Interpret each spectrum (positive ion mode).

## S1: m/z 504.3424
69.070[5.9] = C5H9+
71.073[5.6]
81.070[6.7] = C6H9+
86.096[72.0] = C5H12N+
95.085[5.6] = C7H11+
125.000[15.0] = C2H6O4P+
163.015[21.4] = C5H8O4P+
184.073[5.6] = C5H15NO4P+
445.270[12.0] = C23H42O6P+ loss of C3H9N
504.344[100.0] = C26H51NO6P+ (precursor)
-> Tentative composition C26H51NO6P+. Likely class: Glycerophospholipids. RT = 440 s

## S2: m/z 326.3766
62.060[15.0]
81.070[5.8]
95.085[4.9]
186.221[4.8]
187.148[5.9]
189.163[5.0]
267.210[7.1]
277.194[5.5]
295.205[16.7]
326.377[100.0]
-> Small ions: 95.085 C7H11+, 81.070 C6H9+, 62.060 C2H8NO+. RT = 450 s

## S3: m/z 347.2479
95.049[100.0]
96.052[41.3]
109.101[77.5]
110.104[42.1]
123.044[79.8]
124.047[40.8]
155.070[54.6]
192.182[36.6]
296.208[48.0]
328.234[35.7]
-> Small ions: 123.044 C7H7O2+, 109.101 C8H13+, 95.049 C6H7O+. RT = 451 s

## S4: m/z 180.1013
116.972[44.4]
120.044[100.0] = C7H6NO+ loss of C3H8O
121.065[25.9] = C8H9O+ loss of C2H5NO
124.039[42.8] = C6H6NO2+ loss of C4H8
138.055[23.6] = C7H8NO2+ loss of C3H6
138.091[45.3] = C8H12NO+ loss of C2H2O
139.988[45.2]
152.107[18.1] = C9H14NO+ loss of CO
163.075[31.6] = C10H11O2+ loss of NH3
180.101[77.5] = C10H14NO2+ (precursor)
-> Tentative composition C10H14NO2+. RT = 474 s

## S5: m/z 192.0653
174.055[80.1] = C10H8NO2+ loss of H2O
175.058[4.3]
192.064[100.0] = C10H10NO3+ (precursor)
-> Tentative composition C10H10NO3+. The call may need more than this one scan. RT = 482 s

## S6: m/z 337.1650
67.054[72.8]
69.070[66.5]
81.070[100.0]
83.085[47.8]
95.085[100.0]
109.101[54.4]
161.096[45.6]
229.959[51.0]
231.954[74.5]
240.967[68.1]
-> Small ions: 109.101 C8H13+, 95.085 C7H11+, 83.085 C6H11+, 81.070 C6H9+, 69.070 C5H9+, 67.054 C5H7+. RT = 496 s

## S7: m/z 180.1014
116.972[56.1]
120.044[100.0] = C7H6NO+ loss of C3H8O
121.065[27.2] = C8H9O+ loss of C2H5NO
124.039[43.2] = C6H6NO2+ loss of C4H8
138.055[22.5] = C7H8NO2+ loss of C3H6
138.091[44.6] = C8H12NO+ loss of C2H2O
139.988[55.3]
152.107[18.1] = C9H14NO+ loss of CO
163.075[31.4] = C10H11O2+ loss of NH3
180.101[75.8] = C10H14NO2+ (precursor)
-> Tentative composition C10H14NO2+. RT = 499 s

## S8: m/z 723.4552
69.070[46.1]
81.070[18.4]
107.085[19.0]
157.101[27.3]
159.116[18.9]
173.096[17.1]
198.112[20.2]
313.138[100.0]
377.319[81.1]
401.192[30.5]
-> Small ions: 159.116 C12H15+, 157.101 C12H13+, 107.085 C8H11+, 81.070 C6H9+, 69.070 C5H9+. RT = 527 s

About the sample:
Species: Alternaria
Instrument: Q Exactive
Material: fungal culture extract
Method: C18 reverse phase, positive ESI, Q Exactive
Time: 3 weeks
Extract: ethyl acetate
Title: Chemical and Genetic Fungal Diversity
Tags: LCMS, ALTERNARIA
